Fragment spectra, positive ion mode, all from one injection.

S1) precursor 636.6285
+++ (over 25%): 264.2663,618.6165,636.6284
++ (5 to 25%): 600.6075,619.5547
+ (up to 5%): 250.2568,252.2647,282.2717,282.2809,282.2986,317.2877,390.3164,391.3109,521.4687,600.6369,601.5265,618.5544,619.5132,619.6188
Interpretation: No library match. Formula candidates: C41H82NO3+, score 0.90. The first would be C41H81NO3 as [M+H]+. Assuming C41H82NO3+: fragments: 618.6165 C41H80NO2+, 600.6075 C41H78NO+. Neutral losses: H2O to 618.6165. RT = 8.1 min

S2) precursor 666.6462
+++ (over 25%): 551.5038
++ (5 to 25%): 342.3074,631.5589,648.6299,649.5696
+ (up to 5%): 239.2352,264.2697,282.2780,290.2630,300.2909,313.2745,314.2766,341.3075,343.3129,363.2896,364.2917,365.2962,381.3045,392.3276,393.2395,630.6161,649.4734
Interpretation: Tentatively the lipid Cer 42:1;O3 (C42H83NO4, [M+H]+). RT = 8.2 min.
Peak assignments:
551.5038: C35H67O4+
648.6299: C42H82NO3+

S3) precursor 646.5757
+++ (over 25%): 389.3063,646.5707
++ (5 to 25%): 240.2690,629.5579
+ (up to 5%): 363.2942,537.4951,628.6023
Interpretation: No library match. Formula candidates: C41H76NO4+, score 0.47. RT = 8.3 min

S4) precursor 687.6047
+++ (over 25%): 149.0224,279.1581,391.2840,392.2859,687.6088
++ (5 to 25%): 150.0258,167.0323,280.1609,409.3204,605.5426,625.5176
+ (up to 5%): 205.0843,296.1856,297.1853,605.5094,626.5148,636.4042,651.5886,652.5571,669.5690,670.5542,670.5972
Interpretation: The ion is C43H79N2O4+. Another ion of the same compound would help confirm this. RT = 8.4 min.
Peak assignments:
149.0224: C8H5O3+
279.1581: C16H23O4+
297.1853: C20H25O2+
391.2840: C24H39O4+
605.5426: C41H69N2O+
687.6088: precursor

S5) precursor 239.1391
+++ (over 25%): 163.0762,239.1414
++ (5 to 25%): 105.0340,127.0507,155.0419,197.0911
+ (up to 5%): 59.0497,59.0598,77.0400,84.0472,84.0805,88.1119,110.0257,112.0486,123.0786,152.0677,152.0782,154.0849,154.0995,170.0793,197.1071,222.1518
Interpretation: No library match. Formula candidates: C12H19N2O3+, score 0.33. Neutral losses: C3H6 to 197.0911. By mass alone: 88.1119 C5H14N+, 84.0805 C5H10N+, 59.0598 C2H7N2+, 59.0497 C3H7O+. RT = 8.5 min

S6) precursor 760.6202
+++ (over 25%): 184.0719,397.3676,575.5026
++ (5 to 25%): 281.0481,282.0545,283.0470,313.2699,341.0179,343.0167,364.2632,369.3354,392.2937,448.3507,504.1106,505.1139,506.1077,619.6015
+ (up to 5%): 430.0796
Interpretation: Tentative composition C43H87NO7P+. Likely class: Glycerophospholipids. A better scan would help confirm this. RT = 8.5 min.
Peak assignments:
184.0719: C5H15NO4P+
369.3354: C23H45O3+
397.3676: C25H49O3+
619.6015: C41H79O3+

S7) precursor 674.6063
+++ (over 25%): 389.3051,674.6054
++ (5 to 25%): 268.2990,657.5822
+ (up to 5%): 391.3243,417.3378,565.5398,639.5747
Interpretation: Ion C43H80NO4+, likely [M+NH4]+ of C43H76O4; structure open. Likely class: Glycerolipids. RT = 8.7 min.
Peak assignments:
268.2990: C18H38N+
389.3051: C25H41O3+
417.3378: C27H45O3+
657.5822: C43H77O4+
674.6054: precursor

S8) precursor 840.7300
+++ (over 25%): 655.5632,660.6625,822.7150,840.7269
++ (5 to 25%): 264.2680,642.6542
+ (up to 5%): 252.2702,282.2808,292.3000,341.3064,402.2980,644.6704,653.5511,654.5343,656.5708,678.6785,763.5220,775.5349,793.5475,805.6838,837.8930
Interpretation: The ion is C50H98NO8+. Likely class: Sphingolipids. RT = 8.8 min.
Peak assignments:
264.2680: C18H34N+
292.3000: C20H38N+
642.6542: C44H84NO+
660.6625: C44H86NO2+
678.6785: C44H88NO3+
822.7150: C50H96NO7+
840.7269: precursor

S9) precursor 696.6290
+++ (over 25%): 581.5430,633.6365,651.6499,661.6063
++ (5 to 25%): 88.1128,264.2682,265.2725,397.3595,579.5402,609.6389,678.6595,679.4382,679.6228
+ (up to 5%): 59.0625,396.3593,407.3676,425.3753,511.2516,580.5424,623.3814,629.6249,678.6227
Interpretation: Tentative composition C46H82NO3+. RT = 8.8 min

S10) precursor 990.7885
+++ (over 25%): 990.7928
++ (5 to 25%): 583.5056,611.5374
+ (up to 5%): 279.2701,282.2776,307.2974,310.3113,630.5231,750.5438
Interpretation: Ion C59H109NO8P+, likely [M+H]+ of C59H108NO8P; structure open. RT = 8.8 min.
Peak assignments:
279.2701: C19H35O+
282.2776: C18H36NO+
307.2974: C21H39O+
310.3113: C20H40NO+
583.5056: C39H67O3+
611.5374: C41H71O3+
630.5231: C36H73NO5P+
750.5438: C43H77NO7P+
990.7928: precursor
Possible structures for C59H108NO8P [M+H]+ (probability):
CCC=CCC=CCC=CCC=CCC=CCCCCCCCCCCCCCCCCCCCCCC(=O)OCC(O)COP(=O)(O)OCCNC(=O)CCCCCCCCCCCCCCC: 0.16
CCCCCC=CCC=CCC=CCC=CCC=CCCCCCCCCCCCCCCCCCCC(=O)OCC(O)COP(=O)(O)OCCNC(=O)CCCCCCCCCCCCCCC: 0.14
CCC=CCC=CCC=CCC=CCC=CCCCCCCCCCCCCCCCCCCCC(=O)OCC(O)COP(=O)(O)OCCNC(=O)CCCCCCCCCCCCCCCCC: 0.13
CCCCCC=CCC=CCC=CCC=CCC=CCCCCCCCCCCCCCCCCC(=O)OCC(O)COP(=O)(O)OCCNC(=O)CCCCCCCCCCCCCCCCC: 0.13
none of these: 0.44

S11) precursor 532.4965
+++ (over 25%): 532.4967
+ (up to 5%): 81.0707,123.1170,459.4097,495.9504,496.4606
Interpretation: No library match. Formula candidates: C31H66NO5+, score 0.16. By mass alone: 123.1170 C9H15+, 81.0707 C6H9+. RT = 9.3 min

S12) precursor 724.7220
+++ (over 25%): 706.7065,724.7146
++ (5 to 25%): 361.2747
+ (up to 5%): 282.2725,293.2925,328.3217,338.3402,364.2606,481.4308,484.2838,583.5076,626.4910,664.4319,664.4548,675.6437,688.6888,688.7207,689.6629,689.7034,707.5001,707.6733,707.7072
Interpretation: Tentative composition C46H94NO4+. Likely class: Sphingolipids. RT = 9.4 min.
Peak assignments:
328.3217: C20H42NO2+
706.7065: C46H92NO3+
724.7146: precursor

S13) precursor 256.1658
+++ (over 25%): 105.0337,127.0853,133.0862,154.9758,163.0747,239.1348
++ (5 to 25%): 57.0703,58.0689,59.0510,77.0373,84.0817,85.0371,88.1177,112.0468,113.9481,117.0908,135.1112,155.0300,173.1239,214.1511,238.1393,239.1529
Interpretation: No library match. No confident formula. By mass alone: 84.0817 C5H10N+, 57.0703 C4H9+. RT = 9.6 min

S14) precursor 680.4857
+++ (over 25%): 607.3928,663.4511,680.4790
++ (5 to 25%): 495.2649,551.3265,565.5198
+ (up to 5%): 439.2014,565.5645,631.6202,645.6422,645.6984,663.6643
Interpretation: Likely Tris(2,4-di-tert-butylphenyl)phosphate, CC(C)(C)c1ccc(OP(=O)(Oc2ccc(C(C)(C)C)cc2C(C)(C)C)Oc2ccc(C(C)(C)C)cc2C(C)(C)C)c(C(C)(C)C)c1 or a close isomer (C42H63O4P, [M+NH4]+). Likely class: Organic phosphoric acids and derivatives. RT = 9.6 min.
Peak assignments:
495.2649: C30H40O4P+
551.3265: C34H48O4P+
607.3928: C38H56O4P+
663.4511: C42H64O4P+
680.4790: precursor
Possible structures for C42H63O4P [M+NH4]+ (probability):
Tris(2,4-di-tert-butylphenyl)phosphate, CC(C)(C)c1ccc(OP(=O)(Oc2ccc(C(C)(C)C)cc2C(C)(C)C)Oc2ccc(C(C)(C)C)cc2C(C)(C)C)c(C(C)(C)C)c1: 0.36
tris(3,5-ditert-butylphenyl) phosphate, CC(C)(C)c1cc(OP(=O)(Oc2cc(C(C)(C)C)cc(C(C)(C)C)c2)Oc2cc(C(C)(C)C)cc(C(C)(C)C)c2)cc(C(C)(C)C)c1: 0.04
none of these: 0.60

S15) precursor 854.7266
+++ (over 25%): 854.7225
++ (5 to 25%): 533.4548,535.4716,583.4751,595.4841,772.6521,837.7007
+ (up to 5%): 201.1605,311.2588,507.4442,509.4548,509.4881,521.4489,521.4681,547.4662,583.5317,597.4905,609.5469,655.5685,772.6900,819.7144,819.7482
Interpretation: Tentative composition C54H96NO6+. Likely class: Glycerolipids. RT = 9.8 min.
Peak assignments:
311.2588: C19H35O3+
509.4548: C32H61O4+
521.4681: C37H61O+
533.4548: C34H61O4+
535.4716: C34H63O4+
583.4751: C38H63O4+
595.4841: C35H65NO6+•
597.4905: C39H65O4+
609.5469: C38H73O5+
655.5685: C43H75O4+
772.6521: C49H88O6+•
837.7007: C54H93O6+
854.7225: precursor

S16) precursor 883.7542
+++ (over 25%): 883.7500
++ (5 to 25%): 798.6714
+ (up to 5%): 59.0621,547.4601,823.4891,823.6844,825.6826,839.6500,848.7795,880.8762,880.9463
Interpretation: Tentative composition C55H99N2O6+. Another ion of the same compound would help confirm this. RT = 9.8 min.
Peak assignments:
798.6714: C54H88NO3+
823.6844: C53H91O6+
825.6826: C52H91NO6+•
883.7500: precursor

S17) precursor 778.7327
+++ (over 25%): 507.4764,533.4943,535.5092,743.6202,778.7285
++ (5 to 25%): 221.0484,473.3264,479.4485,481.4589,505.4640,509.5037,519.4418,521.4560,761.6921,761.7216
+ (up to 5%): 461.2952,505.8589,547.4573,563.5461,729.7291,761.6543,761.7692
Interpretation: Ion C49H96NO5+, likely [M+NH4]+ of C49H92O5; structure open. Likely class: Glycerolipids. RT = 10.2 min.
Peak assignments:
479.4485: C31H59O3+
481.4589: C31H61O3+
505.4640: C33H61O3+
507.4764: C33H63O3+
521.4560: C33H61O4+
533.4943: C35H65O3+
535.5092: C35H67O3+
778.7285: precursor

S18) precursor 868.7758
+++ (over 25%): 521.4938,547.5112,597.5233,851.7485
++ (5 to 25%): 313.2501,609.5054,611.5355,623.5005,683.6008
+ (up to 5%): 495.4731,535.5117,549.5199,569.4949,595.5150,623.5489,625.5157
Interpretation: Tentative composition C56H102NO5+. Another ion of the same compound would help confirm this. RT = 10.4 min.
Peak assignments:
313.2501: C22H33O+
521.4938: C34H65O3+
597.5233: C40H69O3+
611.5355: C41H71O3+
683.6008: C45H79O4+
851.7485: C56H99O5+

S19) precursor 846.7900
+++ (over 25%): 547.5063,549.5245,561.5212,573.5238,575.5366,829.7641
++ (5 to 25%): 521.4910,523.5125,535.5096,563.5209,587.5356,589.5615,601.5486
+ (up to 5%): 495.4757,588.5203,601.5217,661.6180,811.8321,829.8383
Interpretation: Tentative composition C54H104NO5+. RT = 10.6 min.
Peak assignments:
521.4910: C34H65O3+
535.5096: C35H67O3+
547.5063: C36H67O3+
549.5245: C36H69O3+
561.5212: C37H69O3+
573.5238: C38H69O3+
575.5366: C38H71O3+
587.5356: C39H71O3+
829.7641: C54H101O5+

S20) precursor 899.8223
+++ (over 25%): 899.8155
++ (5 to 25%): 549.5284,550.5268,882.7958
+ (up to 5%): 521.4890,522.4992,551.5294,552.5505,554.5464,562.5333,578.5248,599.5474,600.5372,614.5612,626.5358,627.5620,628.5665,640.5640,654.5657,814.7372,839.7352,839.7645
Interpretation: Tentative composition C57H107N2O5+. Another ion of the same compound would help confirm this. RT = 10.7 min.
Peak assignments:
521.4890: C34H65O3+
549.5284: C39H67N+•
552.5505: C39H70N+
554.5464: C35H72NO3+
600.5372: C39H70NO3+
626.5358: C40H70N2O3+•
627.5620: C37H75N2O5+
628.5665: C41H74NO3+
640.5640: C42H74NO3+
814.7372: C56H96NO2+
839.7352: C54H97NO5+•
839.7645: C54H99N2O4+
882.7958: C57H104NO5+
899.8155: precursor

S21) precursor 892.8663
+++ (over 25%): 577.5202,579.5359,591.5356,593.5519,605.5507,619.5672
++ (5 to 25%): 537.4902,551.5052,563.5043,565.5200,607.5653,633.5832,827.6704,857.7056
+ (up to 5%): 575.3786,621.5853,647.6021,871.7740,875.7991
Interpretation: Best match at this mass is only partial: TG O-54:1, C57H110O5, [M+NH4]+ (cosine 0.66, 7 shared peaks). No confident formula. RT = 10.8 min

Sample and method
Organism: Mus musculus
Study design: Macrophages from wild type and RAGE knockout mice were left untreated or exposed to BSA control, palmitate plus oleate, or conditioned media from adipocytes treated with BSA or palmitate plus oleate. The study examines how fatty acids and genotype affect macrophage lipid levels, with 4 replicates per group.
Sample metadata: method: QTOF positive mode; genotype: wild type; material: macrophages; treatment: adipocyte conditioned medium, BSA
Project: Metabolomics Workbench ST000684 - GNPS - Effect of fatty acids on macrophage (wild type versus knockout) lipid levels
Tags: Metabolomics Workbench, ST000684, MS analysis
